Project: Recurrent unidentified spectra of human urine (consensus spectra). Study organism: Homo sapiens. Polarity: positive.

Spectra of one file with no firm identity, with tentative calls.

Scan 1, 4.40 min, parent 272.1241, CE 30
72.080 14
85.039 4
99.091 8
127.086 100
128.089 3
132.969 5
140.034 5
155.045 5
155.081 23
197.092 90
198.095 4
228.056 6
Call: Ion C11H18N3O5+, likely [M+H]+ of C11H17N3O5; structure open.
Structure candidates for C11H17N3O5 [M+H]+, most likely first: 17% CC(C)C1N=C(O)C(CC(=O)NCC(=O)O)N=C1O (in silico); 83% none of these
Fragment ions: m/z 197.092 C9H13N2O3+ (C2H5NO2 lost); m/z 155.081 C7H11N2O2+ (C4H7NO3 lost); m/z 155.045 C6H7N2O3+ (C5H11NO2 lost); m/z 140.034 C6H6NO3+ (C5H12N2O2 lost); m/z 127.086 C6H11N2O+ (C5H7NO4 lost); m/z 99.091 C5H11N2+ (C6H7NO5 lost); m/z 85.039 C3H5N2O+ (C8H13NO4 lost); m/z 72.080 C4H10N+

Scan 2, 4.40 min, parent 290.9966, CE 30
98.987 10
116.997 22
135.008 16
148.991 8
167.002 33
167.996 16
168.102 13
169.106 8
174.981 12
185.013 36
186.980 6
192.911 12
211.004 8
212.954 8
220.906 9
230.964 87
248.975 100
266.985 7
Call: Likely calcium adduct ion: CaC7H11N2O6S+.

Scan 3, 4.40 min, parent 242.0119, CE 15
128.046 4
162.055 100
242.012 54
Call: Best ion formula, uncertain: C9H8NO5S+.
Fragment ions: m/z 242.012 C9H8NO5S+ precursor; m/z 162.055 C9H8NO2+ (SO3 lost)

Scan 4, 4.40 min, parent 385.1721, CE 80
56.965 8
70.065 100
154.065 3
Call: Ion C16H25N4O7+, likely [M+H]+ of C16H24N4O7; structure open. Likely class: Polypeptides. This scan alone may not settle the call.
Structure candidates for C16H24N4O7 [M+H]+, most likely first: 17% NC(CC(=O)O)C(=O)NCC(=O)N1CCCC1C(=O)N1CCCC1C(=O)O (in silico); 83% none of these
Fragment ions: m/z 70.065 C4H8N+

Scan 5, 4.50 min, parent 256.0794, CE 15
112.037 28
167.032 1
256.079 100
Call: Ion C9H15NNaO6+, likely [M+Na]+ of C9H15NO6; structure open. This ion alone may not settle the call.
Fragment ions: m/z 256.079 C9H15NNaO6+ precursor; m/z 167.032 C6H8NaO4+ (C3H7NO2 lost); m/z 112.037 C3H7NNaO2+ (C6H8O4 lost)

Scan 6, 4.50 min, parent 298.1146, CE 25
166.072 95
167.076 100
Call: Best ion formula, uncertain: C11H16N5O5+.

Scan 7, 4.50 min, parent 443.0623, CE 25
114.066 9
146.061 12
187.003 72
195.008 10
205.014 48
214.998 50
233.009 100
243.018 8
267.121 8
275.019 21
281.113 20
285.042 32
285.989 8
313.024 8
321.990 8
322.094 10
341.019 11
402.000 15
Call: Best ion formula, uncertain: C21H15O11+. This scan alone may not settle the call.
Fragment ions: m/z 275.019 C13H7O7+ (C8H8O4 lost)

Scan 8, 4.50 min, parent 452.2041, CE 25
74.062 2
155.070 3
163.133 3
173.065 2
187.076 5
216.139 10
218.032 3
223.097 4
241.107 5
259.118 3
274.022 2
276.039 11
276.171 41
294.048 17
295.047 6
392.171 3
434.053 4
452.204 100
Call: Precursor loses C6H8O6 to 276.171. Fragments with one fitting formula: 163.133 C8H19O3+, 155.070 C8H11O3+.

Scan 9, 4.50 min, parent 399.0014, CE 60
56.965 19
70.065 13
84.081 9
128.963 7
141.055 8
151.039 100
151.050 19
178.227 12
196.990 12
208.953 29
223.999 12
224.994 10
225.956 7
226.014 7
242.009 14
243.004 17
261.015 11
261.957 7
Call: Fragments with one fitting formula: 141.055 C7H9O3+, 84.081 C5H10N+, 70.065 C4H8N+. Formula candidates: C10H12ClN4O9S+, score 0.17.

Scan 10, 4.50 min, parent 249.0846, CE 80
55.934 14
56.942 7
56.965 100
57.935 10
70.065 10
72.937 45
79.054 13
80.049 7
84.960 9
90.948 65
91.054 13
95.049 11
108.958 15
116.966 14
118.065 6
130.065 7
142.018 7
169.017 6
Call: Fragments with one fitting formula: 118.065 C8H8N+, 95.049 C6H7O+, 91.054 C7H7+, 80.049 C5H6N+, 79.054 C6H7+, 70.065 C4H8N+.

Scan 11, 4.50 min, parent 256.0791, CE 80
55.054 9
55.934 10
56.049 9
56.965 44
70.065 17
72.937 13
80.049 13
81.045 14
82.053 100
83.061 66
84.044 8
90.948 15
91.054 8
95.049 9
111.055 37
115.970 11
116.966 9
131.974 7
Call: Best ion formula, uncertain: C9H15NNaO6+. This ion alone may not settle the call. Much of the strong signal is not assigned to this ion.

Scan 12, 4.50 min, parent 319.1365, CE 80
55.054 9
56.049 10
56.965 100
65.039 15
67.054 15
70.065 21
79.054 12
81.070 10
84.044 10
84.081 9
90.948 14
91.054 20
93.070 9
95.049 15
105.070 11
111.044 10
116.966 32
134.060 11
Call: Fragments with one fitting formula: 134.060 C8H8NO+, 111.044 C6H7O2+, 105.070 C8H9+, 95.049 C6H7O+, 93.070 C7H9+, 91.054 C7H7+, 84.081 C5H10N+, 84.044 C4H6NO+, 81.070 C6H9+, 79.054 C6H7+, 70.065 C4H8N+, 67.054 C5H7+, 65.039 C5H5+, 56.049 C3H6N+, 55.054 C4H7+. Commonly read as 91.054 (benzyl or tropylium), 70.065 (proline immonium), though other structures fit.

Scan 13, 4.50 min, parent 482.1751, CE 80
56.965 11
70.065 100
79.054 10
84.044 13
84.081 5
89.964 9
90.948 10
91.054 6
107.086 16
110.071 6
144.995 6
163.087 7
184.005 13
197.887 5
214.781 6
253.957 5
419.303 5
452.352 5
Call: Fragments with one fitting formula: 110.071 C5H8N3+, 107.086 C8H11+, 91.054 C7H7+, 84.081 C5H10N+, 84.044 C4H6NO+, 79.054 C6H7+, 70.065 C4H8N+. Commonly read as 70.065 (proline immonium), though other structures fit.

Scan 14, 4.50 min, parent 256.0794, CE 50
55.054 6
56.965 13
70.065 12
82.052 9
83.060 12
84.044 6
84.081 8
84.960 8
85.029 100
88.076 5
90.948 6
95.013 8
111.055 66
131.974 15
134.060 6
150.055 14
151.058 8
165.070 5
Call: Ion C9H15NNaO6+, likely [M+Na]+ of C9H15NO6; structure open. This ion alone may not settle the call.
Fragment ions: m/z 150.055 C8H8NO2+ (CH7NaO4 lost); m/z 134.060 C8H8NO+ (CH7NaO5 lost); m/z 95.013 C5H3O2+ (C4H12NNaO4 lost); m/z 88.076 C4H10NO+ (C5H5NaO5 lost); m/z 85.029 C4H5O2+ (C5H10NNaO4 lost); m/z 84.081 C5H10N+ (C4H5NaO6 lost); m/z 84.044 C4H6NO+ (C5H9NaO5 lost); m/z 70.065 C4H8N+ (C5H7NaO6 lost); m/z 55.054 C4H7+

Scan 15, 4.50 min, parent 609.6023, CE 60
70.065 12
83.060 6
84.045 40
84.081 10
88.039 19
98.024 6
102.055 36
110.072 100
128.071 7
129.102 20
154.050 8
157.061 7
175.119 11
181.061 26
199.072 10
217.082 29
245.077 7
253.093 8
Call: Fragments with one fitting formula: 157.061 C6H9N2O3+, 154.050 C7H8NO3+, 129.102 C6H13N2O+, 128.071 C6H10NO2+, 110.072 C5H8N3+, 102.055 C4H8NO2+, 98.024 C4H4NO2+, 88.039 C3H6NO2+, 84.081 C5H10N+, 84.045 C4H6NO+, 83.060 C4H7N2+, 70.065 C4H8N+. Commonly read as 110.072 (histidine immonium), 84.045 (glutamate or glutamine fragment), though other structures fit.
